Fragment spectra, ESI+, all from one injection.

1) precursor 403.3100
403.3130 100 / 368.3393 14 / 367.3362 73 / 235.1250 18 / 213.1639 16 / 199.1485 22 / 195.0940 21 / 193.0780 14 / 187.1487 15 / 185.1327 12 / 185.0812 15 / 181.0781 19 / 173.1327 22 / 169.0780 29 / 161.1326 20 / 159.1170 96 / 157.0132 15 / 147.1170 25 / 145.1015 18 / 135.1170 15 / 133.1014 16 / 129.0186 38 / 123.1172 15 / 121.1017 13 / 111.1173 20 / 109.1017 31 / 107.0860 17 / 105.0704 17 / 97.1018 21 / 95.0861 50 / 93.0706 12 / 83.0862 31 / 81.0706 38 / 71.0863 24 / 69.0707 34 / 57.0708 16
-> Precursor loses HCl to 367.3362. Fragments with one fitting formula: 111.1173 C8H15+, 109.1017 C8H13+, 97.1018 C7H13+, 95.0861 C7H11+, 83.0862 C6H11+, 81.0706 C6H9+, 71.0863 C5H11+, 69.0707 C5H9+. Candidate ion formulas, none certain: C27H44Cl+, score 0.09. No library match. It comes off at 12.3 min.

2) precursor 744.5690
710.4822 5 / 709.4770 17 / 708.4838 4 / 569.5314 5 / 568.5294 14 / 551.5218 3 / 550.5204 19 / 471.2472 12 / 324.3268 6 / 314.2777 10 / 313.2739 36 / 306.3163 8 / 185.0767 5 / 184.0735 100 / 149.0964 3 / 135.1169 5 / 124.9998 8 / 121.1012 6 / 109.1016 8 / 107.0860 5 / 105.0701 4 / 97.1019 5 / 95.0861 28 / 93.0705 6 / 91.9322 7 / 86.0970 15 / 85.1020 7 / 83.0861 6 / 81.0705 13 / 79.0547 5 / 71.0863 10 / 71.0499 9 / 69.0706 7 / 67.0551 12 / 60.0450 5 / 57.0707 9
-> Fragments with one fitting formula: 109.1016 C8H13+, 95.0861 C7H11+, 86.0970 C5H12N+, 81.0705 C6H9+, 71.0863 C5H11+, 69.0706 C5H9+, 67.0551 C5H7+, 57.0707 C4H9+. Formula: undetermined. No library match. It comes off at 12.3 min.

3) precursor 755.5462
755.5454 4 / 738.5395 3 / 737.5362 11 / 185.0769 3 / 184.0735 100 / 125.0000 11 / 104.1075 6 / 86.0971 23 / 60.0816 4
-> Precursor loses H2O to 737.5362. Fragments with one fitting formula: 104.1075 C5H14NO+, 86.0971 C5H12N+. Formula: undetermined. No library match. It comes off at 12.3 min.

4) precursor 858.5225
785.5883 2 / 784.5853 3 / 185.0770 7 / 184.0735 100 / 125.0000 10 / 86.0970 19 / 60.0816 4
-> Ion formula probably C46H78NNaO10P+. This ion alone may not settle the call. (p = 0.62). It comes off at 12.3 min.

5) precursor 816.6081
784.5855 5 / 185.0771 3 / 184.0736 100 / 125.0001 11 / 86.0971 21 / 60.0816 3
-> Ion formula probably C45H87NO9P+. It comes off at 12.3 min.

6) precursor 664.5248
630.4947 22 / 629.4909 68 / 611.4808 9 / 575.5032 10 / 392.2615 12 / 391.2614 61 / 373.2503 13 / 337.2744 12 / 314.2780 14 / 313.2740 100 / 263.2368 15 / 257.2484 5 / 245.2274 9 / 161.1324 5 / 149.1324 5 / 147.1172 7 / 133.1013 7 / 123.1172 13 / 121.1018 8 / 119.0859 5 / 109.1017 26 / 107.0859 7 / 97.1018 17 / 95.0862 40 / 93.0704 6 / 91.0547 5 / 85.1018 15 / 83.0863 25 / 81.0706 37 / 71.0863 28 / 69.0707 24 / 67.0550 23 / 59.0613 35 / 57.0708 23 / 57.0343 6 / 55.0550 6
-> Precursor loses H2O + NH3 to 629.4909. Fragments with one fitting formula: 109.1017 C8H13+, 95.0862 C7H11+, 83.0863 C6H11+, 81.0706 C6H9+, 71.0863 C5H11+, 69.0707 C5H9+, 67.0550 C5H7+, 59.0613 C2H7N2+. Candidate ion formulas, none certain: C38H70N3O6+, score 0.11. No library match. It comes off at 12.3 min.

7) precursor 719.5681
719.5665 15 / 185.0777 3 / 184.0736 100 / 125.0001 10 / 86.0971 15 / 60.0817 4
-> Ion C39H80N2O7P+, likely [M+H]+ of C39H79N2O7P; structure open. (p = 0.86). It comes off at 12.3 min.

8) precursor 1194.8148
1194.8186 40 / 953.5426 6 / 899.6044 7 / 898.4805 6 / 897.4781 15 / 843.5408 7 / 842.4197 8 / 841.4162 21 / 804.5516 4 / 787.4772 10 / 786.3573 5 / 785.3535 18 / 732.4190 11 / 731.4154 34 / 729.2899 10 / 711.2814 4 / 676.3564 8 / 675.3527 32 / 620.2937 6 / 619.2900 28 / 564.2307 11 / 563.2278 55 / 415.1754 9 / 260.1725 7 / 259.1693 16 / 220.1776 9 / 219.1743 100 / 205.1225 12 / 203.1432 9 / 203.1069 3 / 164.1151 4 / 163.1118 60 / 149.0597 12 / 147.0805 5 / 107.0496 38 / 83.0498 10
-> Fragments: 219.1743 C15H23O+, 163.1118 C11H15O+, 107.0496 C7H7O+. [M+NH4]+ of C73H108O12, probably Antioxidant 1010, CC(C)(C)c1cc(CCC(=O)OCC(COC(=O)CCc2cc(C(C)(C)C)c(O)c(C(C)(C)C)c2)(COC(=O)CCc2cc(C(C)(C)C)c(O)c(C(C)(C)C)c2)COC(=O)CCc2cc(C(C)(C)C)c(O)c(C(C)(C)C)c2)cc(C(C)(C)C)c1O. (p = 0.83). It comes off at 12.3 min.
Candidates for C73H108O12 [M+NH4]+, with the chance of each: Antioxidant 1010, CC(C)(C)c1cc(CCC(=O)OCC(COC(=O)CCc2cc(C(C)(C)C)c(O)c(C(C)(C)C)c2)(COC(=O)CCc2cc(C(C)(C)C)c(O)c(C(C)(C)C)c2)COC(=O)CCc2cc(C(C)(C)C)c(O)c(C(C)(C)C)c2)cc(C(C)(C)C)c1O: 83% | other: 17%

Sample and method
Species: Homo sapiens
Instrument: Q-Exactive
Preparation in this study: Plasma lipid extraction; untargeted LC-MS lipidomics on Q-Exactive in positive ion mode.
Method: positive mode LC-MS, Q-Exactive
Clinical group: normal control
Material: plasma
Dataset: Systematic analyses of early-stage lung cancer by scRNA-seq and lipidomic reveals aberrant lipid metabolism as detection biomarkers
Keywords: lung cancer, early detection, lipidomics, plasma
